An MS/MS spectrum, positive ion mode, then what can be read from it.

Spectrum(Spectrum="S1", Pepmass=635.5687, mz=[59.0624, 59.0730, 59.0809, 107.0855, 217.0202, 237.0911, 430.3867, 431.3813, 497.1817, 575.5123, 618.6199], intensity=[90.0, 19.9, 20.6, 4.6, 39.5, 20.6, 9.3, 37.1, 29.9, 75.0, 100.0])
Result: Ion formula probably C42H76NaO2+. Another ion of the same compound would help confirm this. tR 8.7 min.

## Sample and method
Organism or sample type: Mus musculus
Genotype: db/db diabetic
Material: Plasma
Method: positive ion mode
Health: diabetic
Study: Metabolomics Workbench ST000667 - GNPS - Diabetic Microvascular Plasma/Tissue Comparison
